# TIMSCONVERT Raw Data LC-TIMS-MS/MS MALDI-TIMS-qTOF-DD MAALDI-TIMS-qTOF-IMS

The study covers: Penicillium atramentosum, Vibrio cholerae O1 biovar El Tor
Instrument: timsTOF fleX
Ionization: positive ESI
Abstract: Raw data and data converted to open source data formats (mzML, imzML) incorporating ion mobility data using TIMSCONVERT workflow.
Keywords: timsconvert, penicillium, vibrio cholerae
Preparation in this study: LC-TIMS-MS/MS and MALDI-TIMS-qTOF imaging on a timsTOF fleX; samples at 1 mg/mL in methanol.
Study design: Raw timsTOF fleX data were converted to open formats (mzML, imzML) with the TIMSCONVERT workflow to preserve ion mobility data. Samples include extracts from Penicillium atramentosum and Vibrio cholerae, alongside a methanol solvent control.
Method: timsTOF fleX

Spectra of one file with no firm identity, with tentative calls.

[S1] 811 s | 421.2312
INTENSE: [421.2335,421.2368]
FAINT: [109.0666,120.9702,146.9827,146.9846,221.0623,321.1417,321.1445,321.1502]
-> [M+Na]+ of C18H39O7P; a weak lead is Tri(butoxyethyl)phosphate, CCCCOCCOP(=O)(OCCOCCCC)OCCOCCCC or something close to it. Class: Organic phosphoric acids and derivatives. This ion alone may not settle the call.
Fragment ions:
- 421.2368 = C18H39NaO7P+ (precursor)
- 421.2335 = C18H39NaO7P+ (precursor)
- 321.1445 = C12H27NaO6P+
- 321.1417 = C12H27NaO6P+
- 146.9846 = C4H4O4P+

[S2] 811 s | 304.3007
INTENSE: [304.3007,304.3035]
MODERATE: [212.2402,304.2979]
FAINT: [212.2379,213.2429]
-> Best ion formula, uncertain: C21H38N+.

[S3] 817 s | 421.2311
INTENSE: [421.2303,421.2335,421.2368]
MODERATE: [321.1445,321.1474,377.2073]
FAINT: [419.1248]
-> Composition C18H39NaO7P+; not identified further. Class: Organic phosphoric acids and derivatives. A better scan would help confirm this.
Fragment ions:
- 421.2368 = C18H39NaO7P+ (precursor)
- 421.2335 = C18H39NaO7P+ (precursor)
- 421.2303 = C18H39NaO7P+ (precursor)
- 321.1445 = C12H27NaO6P+

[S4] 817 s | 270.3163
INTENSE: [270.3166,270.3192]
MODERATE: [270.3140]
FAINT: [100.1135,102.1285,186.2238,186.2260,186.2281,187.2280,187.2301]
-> Best ion formula, uncertain: C18H40N+.

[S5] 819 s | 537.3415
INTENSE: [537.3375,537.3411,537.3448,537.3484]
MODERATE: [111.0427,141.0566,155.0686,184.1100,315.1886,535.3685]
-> [M+Na]+ of C28H50O8; best candidate, uncertain: CC(C)(C)CC(C)(C)c1ccc(OCCOCCOCCOCCOCCOCCOCCO)cc1.

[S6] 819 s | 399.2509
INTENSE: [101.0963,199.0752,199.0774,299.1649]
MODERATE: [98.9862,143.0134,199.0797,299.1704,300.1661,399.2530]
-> Composition C18H40O7P+; not identified further.

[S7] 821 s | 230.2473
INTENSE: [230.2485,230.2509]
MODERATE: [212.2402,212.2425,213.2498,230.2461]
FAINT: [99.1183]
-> Best ion formula, uncertain: C14H32NO+.

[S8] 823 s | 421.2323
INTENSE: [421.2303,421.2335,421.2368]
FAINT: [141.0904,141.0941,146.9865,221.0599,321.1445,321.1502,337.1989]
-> Composition C18H39NaO7P+; not identified further.

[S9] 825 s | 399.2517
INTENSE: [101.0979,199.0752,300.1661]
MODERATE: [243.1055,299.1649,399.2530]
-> Best ion formula, uncertain: C18H40O7P+.

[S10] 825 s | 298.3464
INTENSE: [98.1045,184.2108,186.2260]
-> Best ion formula, uncertain: C20H44N+.

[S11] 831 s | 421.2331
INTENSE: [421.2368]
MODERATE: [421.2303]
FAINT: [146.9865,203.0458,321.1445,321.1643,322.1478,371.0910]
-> Best ion formula, uncertain: C18H39NaO7P+.

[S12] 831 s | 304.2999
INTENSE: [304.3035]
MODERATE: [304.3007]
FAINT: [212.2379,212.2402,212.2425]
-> Best ion formula, uncertain: C21H38N+.

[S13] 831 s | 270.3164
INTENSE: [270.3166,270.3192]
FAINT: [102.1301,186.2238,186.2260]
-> Composition C18H40N+; not identified further. A better scan would help confirm this.

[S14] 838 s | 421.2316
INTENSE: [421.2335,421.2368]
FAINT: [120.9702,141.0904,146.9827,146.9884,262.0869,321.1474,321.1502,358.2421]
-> Composition C18H39NaO7P+; not identified further. A better scan would help confirm this.

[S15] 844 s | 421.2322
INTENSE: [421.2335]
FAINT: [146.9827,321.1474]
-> [M+Na]+ of C18H39O7P, probably Tri(butoxyethyl)phosphate, CCCCOCCOP(=O)(OCCOCCCC)OCCOCCCC.
Chance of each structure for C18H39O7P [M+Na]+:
- 0.81 Tri(butoxyethyl)phosphate, CCCCOCCOP(=O)(OCCOCCCC)OCCOCCCC
- 0.19 something else

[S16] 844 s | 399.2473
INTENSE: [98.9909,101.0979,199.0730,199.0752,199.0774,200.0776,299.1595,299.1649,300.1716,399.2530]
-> Best ion formula, uncertain: C18H40O7P+.

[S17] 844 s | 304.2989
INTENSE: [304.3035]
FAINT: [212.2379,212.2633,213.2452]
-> Best ion formula, uncertain: C21H38N+.

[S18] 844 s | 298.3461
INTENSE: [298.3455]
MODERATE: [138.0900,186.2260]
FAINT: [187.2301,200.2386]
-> Best ion formula, uncertain: C20H44N+. A better scan would help confirm this.

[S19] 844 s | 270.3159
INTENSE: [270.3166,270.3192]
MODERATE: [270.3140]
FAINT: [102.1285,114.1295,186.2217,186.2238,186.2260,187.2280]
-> Best ion formula, uncertain: C18H40N+.

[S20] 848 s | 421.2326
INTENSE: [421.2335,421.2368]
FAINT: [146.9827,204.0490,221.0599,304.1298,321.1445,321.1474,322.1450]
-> Composition C18H39NaO7P+; not identified further.

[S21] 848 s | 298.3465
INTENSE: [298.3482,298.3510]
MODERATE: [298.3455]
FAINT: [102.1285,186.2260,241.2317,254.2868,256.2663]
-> Best ion formula, uncertain: C20H44N+.

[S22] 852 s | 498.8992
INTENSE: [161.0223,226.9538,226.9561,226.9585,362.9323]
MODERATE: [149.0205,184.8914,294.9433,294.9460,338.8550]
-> Likely inorganic or metal-containing ion.

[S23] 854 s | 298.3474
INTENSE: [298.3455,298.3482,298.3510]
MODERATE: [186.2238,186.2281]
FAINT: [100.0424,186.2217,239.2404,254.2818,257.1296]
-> Best ion formula, uncertain: C20H44N+. A better scan would help confirm this.

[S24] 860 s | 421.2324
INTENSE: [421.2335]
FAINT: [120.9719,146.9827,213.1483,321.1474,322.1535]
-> Best ion formula, uncertain: C18H39NaO7P+. A better scan would help confirm this.
Fragment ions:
- 421.2335 = C18H39NaO7P+ (precursor)
- 213.1483 = C12H21O3+

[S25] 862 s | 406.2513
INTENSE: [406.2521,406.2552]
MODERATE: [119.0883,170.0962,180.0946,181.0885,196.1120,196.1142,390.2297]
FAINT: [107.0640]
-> Best ion formula, uncertain: C30H32N+.
Fragment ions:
- 406.2552 = C30H32N+ (precursor)
- 406.2521 = C30H32N+ (precursor)
- 196.1120 = C14H14N+
- 170.0962 = C12H12N+

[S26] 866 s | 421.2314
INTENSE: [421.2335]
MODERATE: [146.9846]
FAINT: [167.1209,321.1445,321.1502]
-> [M+Na]+ of C18H39O7P; best candidate, uncertain: Tri(butoxyethyl)phosphate, CCCCOCCOP(=O)(OCCOCCCC)OCCOCCCC.
Fragment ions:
- 421.2335 = C18H39NaO7P+ (precursor)
- 321.1445 = C12H27NaO6P+
- 146.9846 = C4H4O4P+
Chance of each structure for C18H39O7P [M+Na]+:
- 0.64 Tri(butoxyethyl)phosphate, CCCCOCCOP(=O)(OCCOCCCC)OCCOCCCC
- 0.36 something else

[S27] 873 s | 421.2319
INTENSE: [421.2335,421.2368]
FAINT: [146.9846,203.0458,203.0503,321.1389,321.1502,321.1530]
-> Best ion formula, uncertain: C18H39NaO7P+. A better scan would help confirm this.

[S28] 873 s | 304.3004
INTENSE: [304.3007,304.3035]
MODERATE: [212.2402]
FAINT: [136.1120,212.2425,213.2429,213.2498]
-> Best ion formula, uncertain: C21H38N+.

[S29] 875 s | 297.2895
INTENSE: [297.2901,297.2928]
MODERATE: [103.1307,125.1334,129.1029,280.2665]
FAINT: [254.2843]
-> Best ion formula, uncertain: C18H37N2O+.
Fragment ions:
- 297.2928 = C18H37N2O+ (precursor)
- 297.2901 = C18H37N2O+ (precursor)
- 254.2843 = C17H36N+
- 129.1029 = C6H13N2O+
- 125.1334 = C9H17+

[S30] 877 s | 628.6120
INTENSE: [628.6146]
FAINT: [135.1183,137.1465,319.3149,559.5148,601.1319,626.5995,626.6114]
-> Likely inorganic or metal-containing ion.

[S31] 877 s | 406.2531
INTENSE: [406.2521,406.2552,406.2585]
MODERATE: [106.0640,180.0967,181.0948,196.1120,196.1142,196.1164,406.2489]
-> Best ion formula, uncertain: C30H32N+.

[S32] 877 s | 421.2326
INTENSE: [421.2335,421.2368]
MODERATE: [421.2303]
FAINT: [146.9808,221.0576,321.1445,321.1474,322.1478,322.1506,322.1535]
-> Best ion formula, uncertain: C18H39NaO7P+. A better scan would help confirm this.

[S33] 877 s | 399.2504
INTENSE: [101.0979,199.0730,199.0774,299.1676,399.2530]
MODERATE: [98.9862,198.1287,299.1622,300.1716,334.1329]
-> Composition C18H40O7P+; not identified further. Much of the strong signal is not assigned to this ion.

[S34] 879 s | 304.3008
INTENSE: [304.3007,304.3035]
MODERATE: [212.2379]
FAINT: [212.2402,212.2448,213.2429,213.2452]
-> Best ion formula, uncertain: C21H38N+.
